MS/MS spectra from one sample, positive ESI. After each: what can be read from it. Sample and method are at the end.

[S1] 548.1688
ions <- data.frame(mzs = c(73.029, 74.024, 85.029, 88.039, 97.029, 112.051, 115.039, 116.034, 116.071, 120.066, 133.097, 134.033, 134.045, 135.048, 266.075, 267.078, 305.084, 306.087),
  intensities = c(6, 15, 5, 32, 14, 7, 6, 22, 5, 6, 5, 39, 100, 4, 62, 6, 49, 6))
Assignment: Low-mass fragments fit 120.066 C4H10NO3+, 116.071 C5H10NO2+, 116.034 C4H6NO3+, 115.039 C5H7O3+, 88.039 C3H6NO2+, 74.024 C2H4NO2+, 73.029 C3H5O2+. No formula scored well. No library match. RT = 18 s

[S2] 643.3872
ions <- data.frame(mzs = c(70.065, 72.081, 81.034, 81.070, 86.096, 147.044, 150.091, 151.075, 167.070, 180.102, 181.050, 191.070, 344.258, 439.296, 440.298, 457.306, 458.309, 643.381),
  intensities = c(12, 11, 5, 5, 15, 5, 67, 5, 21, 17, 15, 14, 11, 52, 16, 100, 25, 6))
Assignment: Low-mass fragments fit 86.096 C5H12N+, 81.070 C6H9+, 72.081 C4H10N+, 70.065 C4H8N+. Often a marker: 86.096 (leucine or isoleucine immonium); isomers are possible. No formula scored well. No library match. RT = 225 s

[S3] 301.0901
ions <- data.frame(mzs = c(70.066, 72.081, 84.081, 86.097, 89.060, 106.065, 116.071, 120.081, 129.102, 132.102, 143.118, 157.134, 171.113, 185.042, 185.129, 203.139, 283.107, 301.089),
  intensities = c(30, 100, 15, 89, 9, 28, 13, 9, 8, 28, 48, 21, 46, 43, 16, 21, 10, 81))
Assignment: Low-mass fragments fit 120.081 C8H10N+, 116.071 C5H10NO2+, 106.065 C7H8N+, 89.060 C4H9O2+, 86.097 C5H12N+, 84.081 C5H10N+, 72.081 C4H10N+, 70.066 C4H8N+. Often a marker: 86.097 (leucine or isoleucine immonium), 84.081 (lysine or pipecolate immonium), 70.066 (proline immonium); isomers are possible. No formula scored well. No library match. RT = 114 s

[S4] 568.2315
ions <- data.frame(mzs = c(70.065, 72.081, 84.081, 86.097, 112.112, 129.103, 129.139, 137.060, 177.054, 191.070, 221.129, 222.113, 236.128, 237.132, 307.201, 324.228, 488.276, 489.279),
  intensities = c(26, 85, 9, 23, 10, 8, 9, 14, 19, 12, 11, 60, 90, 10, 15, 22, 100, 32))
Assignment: Mass differences fit SO3 to 488.276. Low-mass fragments fit 129.139 C7H17N2+, 112.112 C7H14N+, 86.097 C5H12N+, 84.081 C5H10N+, 72.081 C4H10N+, 70.065 C4H8N+. Often a marker: 86.097 (leucine or isoleucine immonium), 70.065 (proline immonium); isomers are possible. No formula scored well. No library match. RT = 130 s

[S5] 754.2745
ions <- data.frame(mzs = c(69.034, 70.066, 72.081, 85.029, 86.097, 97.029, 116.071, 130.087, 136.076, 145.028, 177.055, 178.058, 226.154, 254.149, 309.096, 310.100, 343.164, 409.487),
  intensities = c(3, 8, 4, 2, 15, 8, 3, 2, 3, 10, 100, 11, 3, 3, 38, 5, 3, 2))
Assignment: Low-mass fragments fit 86.097 C5H12N+, 70.066 C4H8N+. No formula scored well. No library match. RT = 136 s

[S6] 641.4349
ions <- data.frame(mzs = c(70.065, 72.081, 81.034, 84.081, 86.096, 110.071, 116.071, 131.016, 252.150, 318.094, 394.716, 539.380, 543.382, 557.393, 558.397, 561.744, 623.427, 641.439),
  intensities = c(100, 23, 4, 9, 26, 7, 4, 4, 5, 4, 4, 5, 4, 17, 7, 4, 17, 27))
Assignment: Mass differences fit H2O to 623.427. Low-mass fragments fit 86.096 C5H12N+, 84.081 C5H10N+, 72.081 C4H10N+, 70.065 C4H8N+. Often a marker: 86.096 (leucine or isoleucine immonium), 70.065 (proline immonium); isomers are possible. Formula candidates: C34H61N2O9+ (score 0.28, explains 84%). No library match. RT = 202 s

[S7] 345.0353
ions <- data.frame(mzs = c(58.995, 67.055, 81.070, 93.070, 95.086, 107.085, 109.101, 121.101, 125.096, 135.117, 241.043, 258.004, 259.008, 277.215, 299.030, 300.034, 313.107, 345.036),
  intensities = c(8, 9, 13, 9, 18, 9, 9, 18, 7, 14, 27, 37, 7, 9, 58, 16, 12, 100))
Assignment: Ion C16H13N2O3S2+, likely [M+H]+ of C16H12N2O3S2; structure open. RT = 259 s

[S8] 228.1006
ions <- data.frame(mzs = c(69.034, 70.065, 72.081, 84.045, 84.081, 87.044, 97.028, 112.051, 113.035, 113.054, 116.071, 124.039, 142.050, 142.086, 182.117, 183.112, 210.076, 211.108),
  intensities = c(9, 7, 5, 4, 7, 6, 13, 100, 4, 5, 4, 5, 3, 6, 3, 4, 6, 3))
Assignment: Low-mass fragments fit 87.044 C4H7O2+, 84.081 C5H10N+, 70.065 C4H8N+. No formula scored well. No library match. RT = 22 s

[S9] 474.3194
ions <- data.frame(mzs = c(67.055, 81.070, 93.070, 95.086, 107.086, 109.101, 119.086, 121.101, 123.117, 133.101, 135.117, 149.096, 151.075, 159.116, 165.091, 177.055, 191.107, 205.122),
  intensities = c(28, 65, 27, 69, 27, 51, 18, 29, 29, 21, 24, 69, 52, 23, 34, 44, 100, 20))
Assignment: Formula candidates: C28H44NO5+ (score 0.84, explains 96%). If right, neutral C28H43NO5, [M+H]+. Assuming C28H44NO5+: fragments: 205.122 C13H17O2+, 191.107 C12H15O2+, 177.055 C10H9O3+, 165.091 C10H13O2+, 159.116 C12H15+, 151.075 C9H11O2+, 149.096 C10H13O+, 135.117 C10H15+, 133.101 C10H13+, 123.117 C9H15+, 121.101 C9H13+, 119.086 C9H11+, 109.101 C8H13+, 107.086 C8H11+, 95.086 C7H11+, 93.070 C7H9+, 81.070 C6H9+, 67.055 C5H7+. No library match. RT = 305 s

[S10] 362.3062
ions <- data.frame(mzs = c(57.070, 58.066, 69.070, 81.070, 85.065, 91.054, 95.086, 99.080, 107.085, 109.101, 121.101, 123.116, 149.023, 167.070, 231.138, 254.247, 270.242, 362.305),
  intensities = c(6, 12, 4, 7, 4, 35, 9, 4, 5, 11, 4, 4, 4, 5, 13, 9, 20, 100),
  ion = c("C4H9+", "C3H8N+", "C5H9+", "C6H9+", "C5H9O+", "C7H7+", "C7H11+", "C6H11O+", "C8H11+", "C8H13+", "C9H13+", "C9H15+", NA, NA, NA, "C16H32NO+", "C16H32NO2+", "precursor"))
Assignment: [M]+ of C23H40NO2; a weak lead is C[N+](C)(CCCCCCCCCCCCCC(=O)O)Cc1ccccc1 or something close to it. RT = 202 s.
Chance of each structure for C23H40NO2 [M]+: C[N+](C)(CCCCCCCCCCCCCC(=O)O)Cc1ccccc1, p=0.23; not listed, p=0.77

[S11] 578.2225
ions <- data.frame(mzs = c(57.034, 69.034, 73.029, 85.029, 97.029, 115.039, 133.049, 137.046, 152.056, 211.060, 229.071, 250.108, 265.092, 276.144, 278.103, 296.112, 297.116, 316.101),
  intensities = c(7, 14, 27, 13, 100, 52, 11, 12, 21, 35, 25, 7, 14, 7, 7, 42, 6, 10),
  ion = c("C3H5O+", "C4H5O+", "C3H5O2+", "C4H5O2+", "C5H5O2+", "C5H7O3+", "C5H9O4+", "C4H9O5+", "C4H10NO5+", "C10H11O5+", "C10H13O6+", "C13H16NO4+", "C10H17O8+", "C12H22NO6+", "C14H16NO5+", "C14H18NO6+", NA, "C13H18NO8+"))
Assignment: Ion formula probably C28H36NO12+. RT = 25 s

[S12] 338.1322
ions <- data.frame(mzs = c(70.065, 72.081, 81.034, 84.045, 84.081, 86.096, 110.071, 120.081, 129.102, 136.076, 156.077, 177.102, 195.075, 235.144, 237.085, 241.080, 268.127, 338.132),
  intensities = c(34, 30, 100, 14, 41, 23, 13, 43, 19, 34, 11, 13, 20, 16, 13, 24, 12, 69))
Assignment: Low-mass fragments fit 120.081 C8H10N+, 86.096 C5H12N+, 84.081 C5H10N+, 84.045 C4H6NO+, 72.081 C4H10N+, 70.065 C4H8N+. Often a marker: 120.081 (phenylalanine immonium), 86.096 (leucine or isoleucine immonium), 84.081 (lysine or pipecolate immonium); isomers are possible. Formula candidates: C15H20N3O6+ (score 0.10, explains 91%); C13H21N3NaO6+ (score 0.09, explains 96%). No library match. RT = 32 s

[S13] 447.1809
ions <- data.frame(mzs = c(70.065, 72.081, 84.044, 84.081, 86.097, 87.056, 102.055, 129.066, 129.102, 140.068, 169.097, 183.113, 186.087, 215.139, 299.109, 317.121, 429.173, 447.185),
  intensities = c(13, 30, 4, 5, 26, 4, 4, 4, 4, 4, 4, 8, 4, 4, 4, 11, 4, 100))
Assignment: Mass differences fit H2O to 429.173. Formula candidates: C15H31N2O13+ (score 0.51, explains 92%); C20H27N6O4S+ (score 0.20, explains 100%). Assuming C15H31N2O13+: fragment formulas: 429.173 C15H29N2O12+, 299.109 C9H19N2O9+, 215.139 C10H19N2O3+, 183.113 C9H15N2O2+, 169.097 C8H13N2O2+, 129.102 C6H13N2O+, 129.066 C5H9N2O2+, 102.055 C4H8NO2+, 87.056 C3H7N2O+, 86.097 C5H12N+, 84.081 C5H10N+, 84.044 C4H6NO+, 72.081 C4H10N+, 70.065 C4H8N+. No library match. RT = 39 s

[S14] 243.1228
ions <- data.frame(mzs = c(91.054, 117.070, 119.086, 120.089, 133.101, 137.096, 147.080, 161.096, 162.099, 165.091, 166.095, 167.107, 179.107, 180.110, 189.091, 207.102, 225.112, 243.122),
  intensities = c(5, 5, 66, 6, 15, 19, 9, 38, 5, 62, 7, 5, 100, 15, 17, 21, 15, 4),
  ion = c("C7H7+", "C9H9+", "C9H11+", NA, "C10H13+", "C9H13O+", "C10H11O+", "C11H13O+", NA, "C10H13O2+", NA, "C10H15O2+", "C11H15O2+", NA, "C12H13O2+", "C12H15O3+", "C12H17O4+", "precursor"))
Assignment: Ion C12H19O5+, likely [M+H]+ of C12H18O5; structure open. RT = 136 s

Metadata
Species: Mus musculus
Mass spectrometer: Q Exactive
Material: feces
Method: C18 UHPLC, Q Exactive, positive mode
Strain: C57BL/6N
Dataset: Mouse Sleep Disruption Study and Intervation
